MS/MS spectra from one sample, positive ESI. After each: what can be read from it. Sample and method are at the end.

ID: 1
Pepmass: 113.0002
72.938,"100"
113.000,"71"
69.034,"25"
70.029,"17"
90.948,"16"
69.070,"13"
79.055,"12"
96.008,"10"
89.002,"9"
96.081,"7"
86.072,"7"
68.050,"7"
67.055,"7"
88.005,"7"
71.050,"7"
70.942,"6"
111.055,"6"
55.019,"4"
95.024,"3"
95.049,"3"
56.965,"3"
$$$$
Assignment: No confident match or formula. Retention 46 s.

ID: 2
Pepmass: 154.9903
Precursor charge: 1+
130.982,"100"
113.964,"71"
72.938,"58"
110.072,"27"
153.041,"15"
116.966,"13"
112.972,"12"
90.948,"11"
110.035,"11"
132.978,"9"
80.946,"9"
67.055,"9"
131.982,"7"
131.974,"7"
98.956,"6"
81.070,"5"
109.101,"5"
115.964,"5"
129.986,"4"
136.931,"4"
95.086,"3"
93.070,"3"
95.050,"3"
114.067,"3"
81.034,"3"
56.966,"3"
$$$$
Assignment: Likely iron adduct ion: FeC4H7N2O+. This scan alone may not settle the call. Retention 51 s.

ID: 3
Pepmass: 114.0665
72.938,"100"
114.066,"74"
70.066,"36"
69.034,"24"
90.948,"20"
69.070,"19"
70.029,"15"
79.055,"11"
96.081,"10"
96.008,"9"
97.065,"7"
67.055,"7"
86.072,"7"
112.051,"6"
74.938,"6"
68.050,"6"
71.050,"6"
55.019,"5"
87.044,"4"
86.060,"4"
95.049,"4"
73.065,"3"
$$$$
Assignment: Ion formula probably C4H8N3O+. This scan alone may not settle the call. Retention 45 s.

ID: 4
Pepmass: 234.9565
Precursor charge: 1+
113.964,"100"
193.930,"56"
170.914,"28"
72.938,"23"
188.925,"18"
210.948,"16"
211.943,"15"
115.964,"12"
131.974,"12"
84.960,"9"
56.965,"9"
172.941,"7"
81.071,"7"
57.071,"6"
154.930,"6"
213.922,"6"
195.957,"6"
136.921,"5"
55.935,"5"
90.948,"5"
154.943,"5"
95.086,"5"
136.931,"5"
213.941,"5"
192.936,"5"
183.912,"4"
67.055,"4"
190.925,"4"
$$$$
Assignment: Likely inorganic or metal-containing ion. Retention 51 s.

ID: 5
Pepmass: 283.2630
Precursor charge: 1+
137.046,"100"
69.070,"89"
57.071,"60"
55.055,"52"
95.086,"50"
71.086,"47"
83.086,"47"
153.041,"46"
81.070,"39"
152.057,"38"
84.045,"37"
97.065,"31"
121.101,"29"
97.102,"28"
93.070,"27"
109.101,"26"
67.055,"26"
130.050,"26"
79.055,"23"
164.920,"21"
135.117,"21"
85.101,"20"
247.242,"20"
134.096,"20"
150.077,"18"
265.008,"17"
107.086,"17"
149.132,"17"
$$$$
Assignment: The ion is C18H35O2+. Retention 50 s.
Annotated peaks: 55.055: C4H7+ | 57.071: C4H9+ | 67.055: C5H7+ | 69.070: C5H9+ | 71.086: C5H11+ | 79.055: C6H7+ | 81.070: C6H9+ | 83.086: C6H11+ | 85.101: C6H13+ | 93.070: C7H9+ | 95.086: C7H11+ | 97.065: C6H9O+ | 97.102: C7H13+ | 107.086: C8H11+ | 109.101: C8H13+ | 121.101: C9H13+ | 135.117: C10H15+ | 149.132: C11H17+ | 247.242: C18H31+ (2 H2O lost)

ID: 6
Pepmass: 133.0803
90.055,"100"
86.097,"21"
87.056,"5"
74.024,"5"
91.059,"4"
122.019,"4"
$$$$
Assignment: [M+H]+ of C4H9N3O2, probably Creatine, CN(CC(=O)O)C(=N)N. Likely class: Carboxylic acids and derivatives. The selected precursor is its M+1 isotope peak. Retention 50 s.

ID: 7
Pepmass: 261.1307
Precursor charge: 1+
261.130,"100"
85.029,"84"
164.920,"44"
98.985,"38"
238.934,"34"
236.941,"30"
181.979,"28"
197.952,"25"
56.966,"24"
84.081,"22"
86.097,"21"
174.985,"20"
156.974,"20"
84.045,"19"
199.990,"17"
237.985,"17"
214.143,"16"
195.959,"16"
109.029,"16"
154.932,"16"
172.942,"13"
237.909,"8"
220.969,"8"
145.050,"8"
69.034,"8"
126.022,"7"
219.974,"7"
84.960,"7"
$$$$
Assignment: Small ions: 86.097 C5H12N+, 84.045 C4H6NO+, 69.034 C4H5O+. Possible markers: 86.097 (leucine or isoleucine immonium), 84.045 (glutamate or glutamine fragment). Retention 51 s.

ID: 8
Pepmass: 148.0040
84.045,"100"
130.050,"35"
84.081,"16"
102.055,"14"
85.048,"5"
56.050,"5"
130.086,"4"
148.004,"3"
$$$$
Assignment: Ion formula probably C2H7NNaO3S+. The call may need more than this one scan. Much of the strong signal is not assigned to this ion. Retention 46 s.

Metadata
Organism: Mus musculus
MS platform: Q Exactive
Run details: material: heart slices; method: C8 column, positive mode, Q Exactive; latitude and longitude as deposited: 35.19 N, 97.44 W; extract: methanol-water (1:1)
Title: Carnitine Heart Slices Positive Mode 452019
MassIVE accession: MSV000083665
